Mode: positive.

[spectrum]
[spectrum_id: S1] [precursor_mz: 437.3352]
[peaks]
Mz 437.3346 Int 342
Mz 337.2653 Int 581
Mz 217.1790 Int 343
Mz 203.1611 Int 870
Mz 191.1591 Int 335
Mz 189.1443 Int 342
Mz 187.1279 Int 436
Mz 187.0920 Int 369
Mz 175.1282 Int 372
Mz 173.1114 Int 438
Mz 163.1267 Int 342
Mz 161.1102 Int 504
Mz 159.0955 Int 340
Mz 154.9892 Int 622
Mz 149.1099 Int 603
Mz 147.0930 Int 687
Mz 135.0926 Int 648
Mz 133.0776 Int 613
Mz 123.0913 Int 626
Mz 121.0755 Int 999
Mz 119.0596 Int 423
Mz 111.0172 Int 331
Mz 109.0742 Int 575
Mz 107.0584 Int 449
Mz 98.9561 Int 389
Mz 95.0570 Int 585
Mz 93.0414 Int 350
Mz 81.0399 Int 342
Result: By mass alone: 123.0913 C7H11N2+, 121.0755 C7H9N2+, 119.0596 C7H7N2+. Formula: undetermined. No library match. Retention 6.1 min.

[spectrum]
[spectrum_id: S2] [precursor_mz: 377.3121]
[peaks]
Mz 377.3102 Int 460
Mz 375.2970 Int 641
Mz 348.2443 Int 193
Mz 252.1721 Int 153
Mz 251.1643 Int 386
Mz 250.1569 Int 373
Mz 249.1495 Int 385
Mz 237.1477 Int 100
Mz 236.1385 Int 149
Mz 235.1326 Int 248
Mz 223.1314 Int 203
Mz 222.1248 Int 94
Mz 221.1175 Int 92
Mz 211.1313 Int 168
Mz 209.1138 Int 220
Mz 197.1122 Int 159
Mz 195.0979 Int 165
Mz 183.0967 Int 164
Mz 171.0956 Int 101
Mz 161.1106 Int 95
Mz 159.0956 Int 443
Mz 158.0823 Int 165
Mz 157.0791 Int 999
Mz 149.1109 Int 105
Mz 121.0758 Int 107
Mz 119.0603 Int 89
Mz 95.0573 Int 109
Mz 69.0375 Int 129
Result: By mass alone: 121.0758 C7H9N2+, 119.0603 C7H7N2+. Formula: undetermined. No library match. Retention 5.7 min.

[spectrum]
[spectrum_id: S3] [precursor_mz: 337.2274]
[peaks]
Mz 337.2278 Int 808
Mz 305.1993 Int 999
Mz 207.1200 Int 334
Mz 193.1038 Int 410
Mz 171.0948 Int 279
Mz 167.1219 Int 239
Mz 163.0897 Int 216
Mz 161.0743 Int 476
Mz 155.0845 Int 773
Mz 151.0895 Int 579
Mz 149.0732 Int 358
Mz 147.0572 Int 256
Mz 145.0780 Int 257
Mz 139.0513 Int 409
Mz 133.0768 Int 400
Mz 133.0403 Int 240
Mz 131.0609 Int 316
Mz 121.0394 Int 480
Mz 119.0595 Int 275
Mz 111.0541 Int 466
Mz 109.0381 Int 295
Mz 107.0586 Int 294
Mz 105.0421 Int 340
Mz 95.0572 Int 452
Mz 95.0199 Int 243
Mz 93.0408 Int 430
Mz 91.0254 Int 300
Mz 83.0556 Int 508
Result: Precursor loses CH4O to 305.1993. By mass alone: 119.0595 C7H7N2+. Formula: undetermined. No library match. Retention 5.8 min.

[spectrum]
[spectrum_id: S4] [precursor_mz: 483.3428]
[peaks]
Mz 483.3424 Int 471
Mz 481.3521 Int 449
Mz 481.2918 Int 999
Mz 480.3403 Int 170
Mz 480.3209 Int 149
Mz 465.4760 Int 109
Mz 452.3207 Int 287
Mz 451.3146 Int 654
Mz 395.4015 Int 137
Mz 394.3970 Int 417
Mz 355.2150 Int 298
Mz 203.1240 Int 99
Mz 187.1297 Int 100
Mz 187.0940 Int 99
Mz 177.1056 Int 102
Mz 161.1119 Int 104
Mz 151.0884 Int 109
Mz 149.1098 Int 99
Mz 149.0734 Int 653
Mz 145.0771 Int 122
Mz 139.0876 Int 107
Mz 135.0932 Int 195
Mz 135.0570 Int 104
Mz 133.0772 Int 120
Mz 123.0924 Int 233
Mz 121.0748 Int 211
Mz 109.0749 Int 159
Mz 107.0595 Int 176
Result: Precursor loses CH4O to 451.3146. By mass alone: 123.0924 C7H11N2+, 107.0595 C6H7N2+. Formula: undetermined. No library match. Retention 6.0 min.

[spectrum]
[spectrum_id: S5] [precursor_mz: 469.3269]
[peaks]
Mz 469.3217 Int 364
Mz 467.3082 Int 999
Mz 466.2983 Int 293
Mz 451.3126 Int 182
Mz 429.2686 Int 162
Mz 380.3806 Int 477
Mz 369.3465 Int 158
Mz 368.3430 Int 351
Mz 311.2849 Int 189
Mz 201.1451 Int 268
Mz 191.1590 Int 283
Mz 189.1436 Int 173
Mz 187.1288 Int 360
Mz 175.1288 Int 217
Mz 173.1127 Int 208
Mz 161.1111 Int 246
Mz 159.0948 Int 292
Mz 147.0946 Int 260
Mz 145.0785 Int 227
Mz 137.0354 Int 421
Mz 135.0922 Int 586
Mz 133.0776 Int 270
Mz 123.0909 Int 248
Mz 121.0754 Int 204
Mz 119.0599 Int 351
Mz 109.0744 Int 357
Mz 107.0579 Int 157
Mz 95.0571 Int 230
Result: By mass alone: 123.0909 C7H11N2+, 121.0754 C7H9N2+, 119.0599 C7H7N2+. Formula: undetermined. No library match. Retention 6.0 min.

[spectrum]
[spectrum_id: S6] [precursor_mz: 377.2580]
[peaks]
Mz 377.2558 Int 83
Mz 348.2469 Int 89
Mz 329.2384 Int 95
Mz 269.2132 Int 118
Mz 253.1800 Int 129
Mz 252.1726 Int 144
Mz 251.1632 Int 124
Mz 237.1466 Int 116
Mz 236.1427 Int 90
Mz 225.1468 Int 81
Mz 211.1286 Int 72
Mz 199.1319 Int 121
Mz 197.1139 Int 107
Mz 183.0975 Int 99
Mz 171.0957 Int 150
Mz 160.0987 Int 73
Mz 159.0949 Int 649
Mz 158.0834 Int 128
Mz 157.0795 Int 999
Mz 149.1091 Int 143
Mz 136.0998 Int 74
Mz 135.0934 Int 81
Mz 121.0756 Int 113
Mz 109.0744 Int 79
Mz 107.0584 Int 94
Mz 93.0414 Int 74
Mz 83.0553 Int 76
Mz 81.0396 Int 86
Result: By mass alone: 121.0756 C7H9N2+. Formula: undetermined. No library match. Retention 5.7 min.

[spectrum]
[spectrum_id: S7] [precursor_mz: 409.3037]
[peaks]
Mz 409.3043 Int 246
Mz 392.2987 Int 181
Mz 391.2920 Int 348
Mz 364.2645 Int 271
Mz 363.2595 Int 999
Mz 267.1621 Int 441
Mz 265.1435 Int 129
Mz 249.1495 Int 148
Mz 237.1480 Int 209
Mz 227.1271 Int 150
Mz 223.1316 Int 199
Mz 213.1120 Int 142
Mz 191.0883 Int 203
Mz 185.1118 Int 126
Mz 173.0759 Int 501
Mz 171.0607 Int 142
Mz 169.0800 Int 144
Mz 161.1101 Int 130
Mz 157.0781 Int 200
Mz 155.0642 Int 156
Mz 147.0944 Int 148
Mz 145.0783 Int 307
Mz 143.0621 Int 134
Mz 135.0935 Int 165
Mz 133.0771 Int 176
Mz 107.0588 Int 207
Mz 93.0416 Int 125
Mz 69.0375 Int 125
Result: Precursor loses H2O to 391.2920, C2H6O to 363.2595. Formula: undetermined. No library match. Retention 5.8 min.

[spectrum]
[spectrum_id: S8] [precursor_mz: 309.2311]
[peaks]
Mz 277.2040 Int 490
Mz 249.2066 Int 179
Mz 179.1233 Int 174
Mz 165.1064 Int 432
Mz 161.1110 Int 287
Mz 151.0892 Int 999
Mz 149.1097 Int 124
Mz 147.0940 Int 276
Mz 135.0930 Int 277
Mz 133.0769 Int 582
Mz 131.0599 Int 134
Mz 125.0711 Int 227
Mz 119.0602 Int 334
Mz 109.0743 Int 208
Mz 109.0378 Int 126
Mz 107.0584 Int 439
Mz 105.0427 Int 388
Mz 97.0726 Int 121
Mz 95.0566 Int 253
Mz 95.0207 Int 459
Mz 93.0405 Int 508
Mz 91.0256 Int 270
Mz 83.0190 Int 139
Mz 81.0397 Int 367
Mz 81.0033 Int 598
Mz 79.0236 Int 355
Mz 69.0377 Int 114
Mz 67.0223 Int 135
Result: Precursor loses CH4O to 277.2040. By mass alone: 131.0599 C8H7N2+, 119.0602 C7H7N2+. Formula: undetermined. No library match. Retention 5.8 min.

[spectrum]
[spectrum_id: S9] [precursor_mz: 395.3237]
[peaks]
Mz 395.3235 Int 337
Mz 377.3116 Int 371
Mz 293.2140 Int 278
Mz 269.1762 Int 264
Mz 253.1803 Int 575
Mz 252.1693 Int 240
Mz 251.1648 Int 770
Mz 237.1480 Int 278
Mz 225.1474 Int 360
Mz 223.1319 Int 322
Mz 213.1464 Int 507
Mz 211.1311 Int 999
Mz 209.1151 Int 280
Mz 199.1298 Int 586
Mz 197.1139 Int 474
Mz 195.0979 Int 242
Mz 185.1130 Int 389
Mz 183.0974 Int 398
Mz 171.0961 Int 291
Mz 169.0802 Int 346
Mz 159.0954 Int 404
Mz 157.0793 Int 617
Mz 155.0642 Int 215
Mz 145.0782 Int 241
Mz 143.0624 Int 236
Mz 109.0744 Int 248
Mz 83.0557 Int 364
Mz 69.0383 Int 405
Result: Precursor loses H2O to 377.3116. Formula: undetermined. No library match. Retention 5.9 min.

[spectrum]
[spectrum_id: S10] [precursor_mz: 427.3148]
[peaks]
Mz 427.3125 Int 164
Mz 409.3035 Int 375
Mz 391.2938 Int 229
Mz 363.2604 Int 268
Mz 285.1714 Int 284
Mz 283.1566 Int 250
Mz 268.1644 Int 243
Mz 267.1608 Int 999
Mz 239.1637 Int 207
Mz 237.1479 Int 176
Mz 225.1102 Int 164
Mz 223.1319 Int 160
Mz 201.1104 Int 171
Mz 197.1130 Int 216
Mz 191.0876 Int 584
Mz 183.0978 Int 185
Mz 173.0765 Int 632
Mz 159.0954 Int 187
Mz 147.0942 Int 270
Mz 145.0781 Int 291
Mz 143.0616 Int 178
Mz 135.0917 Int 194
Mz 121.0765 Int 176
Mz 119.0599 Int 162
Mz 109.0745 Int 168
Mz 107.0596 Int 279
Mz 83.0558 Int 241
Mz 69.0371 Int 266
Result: Precursor loses H2O to 409.3035, 2 H2O to 391.2938. By mass alone: 135.0917 C8H11N2+, 119.0599 C7H7N2+, 107.0596 C6H7N2+. Formula: undetermined. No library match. Retention 5.8 min.

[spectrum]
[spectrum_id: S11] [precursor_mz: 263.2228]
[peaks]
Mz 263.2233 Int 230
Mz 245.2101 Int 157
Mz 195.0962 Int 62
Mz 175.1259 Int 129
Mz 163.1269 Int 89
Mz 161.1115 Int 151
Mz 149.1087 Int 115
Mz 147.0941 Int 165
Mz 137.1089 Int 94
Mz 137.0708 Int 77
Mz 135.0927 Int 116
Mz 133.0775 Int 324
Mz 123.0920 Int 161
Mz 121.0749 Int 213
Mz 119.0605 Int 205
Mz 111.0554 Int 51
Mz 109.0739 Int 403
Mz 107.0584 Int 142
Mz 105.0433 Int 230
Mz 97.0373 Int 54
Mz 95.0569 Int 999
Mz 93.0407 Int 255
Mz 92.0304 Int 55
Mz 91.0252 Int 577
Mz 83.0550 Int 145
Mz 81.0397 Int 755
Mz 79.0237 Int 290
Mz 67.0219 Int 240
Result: By mass alone: 123.0920 C7H11N2+, 119.0605 C7H7N2+. Formula: undetermined. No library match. Retention 5.7 min.

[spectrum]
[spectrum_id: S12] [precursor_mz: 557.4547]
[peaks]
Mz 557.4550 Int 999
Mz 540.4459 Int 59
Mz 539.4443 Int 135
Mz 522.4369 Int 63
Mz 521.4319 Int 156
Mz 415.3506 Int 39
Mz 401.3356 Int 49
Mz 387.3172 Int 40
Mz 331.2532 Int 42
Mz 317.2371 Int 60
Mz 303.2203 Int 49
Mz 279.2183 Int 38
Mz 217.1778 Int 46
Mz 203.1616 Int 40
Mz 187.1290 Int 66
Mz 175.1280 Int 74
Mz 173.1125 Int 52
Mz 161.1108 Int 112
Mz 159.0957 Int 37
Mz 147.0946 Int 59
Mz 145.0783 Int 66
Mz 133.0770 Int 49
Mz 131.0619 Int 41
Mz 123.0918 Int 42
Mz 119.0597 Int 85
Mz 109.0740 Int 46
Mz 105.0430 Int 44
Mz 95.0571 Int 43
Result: Precursor loses H2O to 539.4443, 2 H2O to 521.4319. By mass alone: 123.0918 C7H11N2+, 119.0597 C7H7N2+. Formula: undetermined. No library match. Retention 5.9 min.

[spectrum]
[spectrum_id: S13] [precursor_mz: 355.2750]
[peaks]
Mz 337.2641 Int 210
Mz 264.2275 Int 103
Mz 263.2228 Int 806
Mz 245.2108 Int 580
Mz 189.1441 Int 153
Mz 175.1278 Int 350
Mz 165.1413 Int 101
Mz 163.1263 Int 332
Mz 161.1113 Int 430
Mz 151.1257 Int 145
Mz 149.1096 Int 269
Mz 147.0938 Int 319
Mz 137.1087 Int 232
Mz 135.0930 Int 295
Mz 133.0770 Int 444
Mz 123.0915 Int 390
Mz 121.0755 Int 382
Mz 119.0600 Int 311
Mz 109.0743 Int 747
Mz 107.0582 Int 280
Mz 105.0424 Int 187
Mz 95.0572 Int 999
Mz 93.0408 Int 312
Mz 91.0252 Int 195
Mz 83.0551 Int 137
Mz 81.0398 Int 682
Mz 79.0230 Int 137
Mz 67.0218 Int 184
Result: Precursor loses H2O to 337.2641. By mass alone: 123.0915 C7H11N2+, 121.0755 C7H9N2+, 119.0600 C7H7N2+. Formula: undetermined. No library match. Retention 5.7 min.

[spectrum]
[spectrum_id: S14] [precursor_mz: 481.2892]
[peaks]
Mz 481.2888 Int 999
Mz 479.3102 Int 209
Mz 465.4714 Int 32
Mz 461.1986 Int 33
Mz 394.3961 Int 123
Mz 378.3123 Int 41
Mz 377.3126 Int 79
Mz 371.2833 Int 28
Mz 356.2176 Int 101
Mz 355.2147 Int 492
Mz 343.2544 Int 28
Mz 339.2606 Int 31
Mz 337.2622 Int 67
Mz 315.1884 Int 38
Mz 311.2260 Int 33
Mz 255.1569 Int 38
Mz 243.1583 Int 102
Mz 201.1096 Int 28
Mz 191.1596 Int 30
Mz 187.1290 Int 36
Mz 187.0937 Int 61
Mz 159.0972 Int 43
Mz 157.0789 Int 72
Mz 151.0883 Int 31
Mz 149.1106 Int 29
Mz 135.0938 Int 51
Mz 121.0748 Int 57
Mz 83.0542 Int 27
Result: Formula: undetermined. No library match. Retention 6.0 min.

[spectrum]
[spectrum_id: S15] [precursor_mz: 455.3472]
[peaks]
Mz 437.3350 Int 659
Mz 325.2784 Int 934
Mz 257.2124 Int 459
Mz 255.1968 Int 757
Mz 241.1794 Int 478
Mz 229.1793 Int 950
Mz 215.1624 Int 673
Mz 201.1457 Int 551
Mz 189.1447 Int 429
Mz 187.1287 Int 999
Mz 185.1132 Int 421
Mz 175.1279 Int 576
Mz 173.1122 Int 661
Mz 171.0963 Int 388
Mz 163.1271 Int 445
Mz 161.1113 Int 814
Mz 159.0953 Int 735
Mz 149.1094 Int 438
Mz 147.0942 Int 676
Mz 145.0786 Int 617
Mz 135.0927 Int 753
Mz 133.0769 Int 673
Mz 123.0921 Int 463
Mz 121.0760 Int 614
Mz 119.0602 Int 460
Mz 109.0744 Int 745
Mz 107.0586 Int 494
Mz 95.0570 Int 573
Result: Precursor loses H2O to 437.3350. By mass alone: 123.0921 C7H11N2+, 121.0760 C7H9N2+, 119.0602 C7H7N2+. Formula: undetermined. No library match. Retention 6.0 min.

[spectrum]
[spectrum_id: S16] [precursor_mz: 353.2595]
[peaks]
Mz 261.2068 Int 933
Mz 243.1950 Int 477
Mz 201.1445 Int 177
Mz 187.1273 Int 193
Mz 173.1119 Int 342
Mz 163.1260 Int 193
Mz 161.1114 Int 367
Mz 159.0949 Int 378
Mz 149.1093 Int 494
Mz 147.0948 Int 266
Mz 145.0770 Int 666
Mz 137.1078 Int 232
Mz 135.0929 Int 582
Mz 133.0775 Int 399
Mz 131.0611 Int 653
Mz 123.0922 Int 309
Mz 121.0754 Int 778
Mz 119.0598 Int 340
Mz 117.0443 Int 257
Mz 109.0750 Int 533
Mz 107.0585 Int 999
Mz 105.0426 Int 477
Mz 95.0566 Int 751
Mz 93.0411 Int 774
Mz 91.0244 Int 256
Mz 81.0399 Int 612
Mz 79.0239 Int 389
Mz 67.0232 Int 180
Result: By mass alone: 137.1078 C8H13N2+, 123.0922 C7H11N2+, 121.0754 C7H9N2+, 119.0598 C7H7N2+, 117.0443 C7H5N2+. Formula: undetermined. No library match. Retention 5.6 min.

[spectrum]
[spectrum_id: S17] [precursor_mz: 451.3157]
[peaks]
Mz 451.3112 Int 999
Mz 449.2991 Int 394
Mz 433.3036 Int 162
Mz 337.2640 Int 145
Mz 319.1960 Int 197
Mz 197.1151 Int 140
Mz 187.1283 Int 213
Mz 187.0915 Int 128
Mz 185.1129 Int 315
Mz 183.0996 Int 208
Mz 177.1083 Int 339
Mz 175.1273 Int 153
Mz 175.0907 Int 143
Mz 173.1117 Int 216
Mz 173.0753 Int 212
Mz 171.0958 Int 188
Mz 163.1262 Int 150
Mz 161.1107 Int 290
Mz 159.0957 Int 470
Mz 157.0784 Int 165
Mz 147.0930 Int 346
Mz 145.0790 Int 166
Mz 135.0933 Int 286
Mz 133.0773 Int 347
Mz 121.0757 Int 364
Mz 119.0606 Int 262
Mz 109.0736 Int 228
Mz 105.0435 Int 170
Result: Precursor loses H2O to 433.3036. By mass alone: 121.0757 C7H9N2+, 119.0606 C7H7N2+. Formula: undetermined. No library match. Retention 5.9 min.

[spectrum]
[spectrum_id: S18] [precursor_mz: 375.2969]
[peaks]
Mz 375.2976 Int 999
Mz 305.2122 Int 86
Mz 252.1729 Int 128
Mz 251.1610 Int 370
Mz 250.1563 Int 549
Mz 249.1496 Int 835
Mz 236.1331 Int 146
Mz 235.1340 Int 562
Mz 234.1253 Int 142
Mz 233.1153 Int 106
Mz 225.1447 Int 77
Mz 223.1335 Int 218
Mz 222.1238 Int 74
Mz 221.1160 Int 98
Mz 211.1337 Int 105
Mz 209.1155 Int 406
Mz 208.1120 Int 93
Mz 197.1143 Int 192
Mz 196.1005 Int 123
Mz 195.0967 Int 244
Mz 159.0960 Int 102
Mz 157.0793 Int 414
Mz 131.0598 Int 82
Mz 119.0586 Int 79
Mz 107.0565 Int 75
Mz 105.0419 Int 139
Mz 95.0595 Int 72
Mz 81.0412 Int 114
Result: By mass alone: 131.0598 C8H7N2+, 95.0595 C5H7N2+. Formula: undetermined. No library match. Retention 6.1 min.

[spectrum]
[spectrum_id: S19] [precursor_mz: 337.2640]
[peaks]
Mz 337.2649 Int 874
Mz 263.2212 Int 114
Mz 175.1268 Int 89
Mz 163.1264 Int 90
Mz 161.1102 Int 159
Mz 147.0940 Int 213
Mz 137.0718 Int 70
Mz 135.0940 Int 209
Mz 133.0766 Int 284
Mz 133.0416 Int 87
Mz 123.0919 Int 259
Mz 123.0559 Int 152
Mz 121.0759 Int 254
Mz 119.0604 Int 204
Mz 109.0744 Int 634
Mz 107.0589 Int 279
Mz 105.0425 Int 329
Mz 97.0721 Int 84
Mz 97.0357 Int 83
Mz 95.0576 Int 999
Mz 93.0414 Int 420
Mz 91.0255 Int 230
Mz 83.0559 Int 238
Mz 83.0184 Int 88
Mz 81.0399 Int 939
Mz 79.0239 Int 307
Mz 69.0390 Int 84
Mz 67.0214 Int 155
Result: Ion formula probably C21H38OP+. May be an in-source fragment. Much of the strong signal is not assigned to this ion. Retention 5.7 min.

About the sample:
Sample origin: Cortinarius bolderensis
Instrument: impact HD
Extract: methanol
Material: mushroom fruiting body tissue
Setting: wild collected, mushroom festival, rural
Data set: Mount Pisgah Mushrooms 2019 Samples
MassIVE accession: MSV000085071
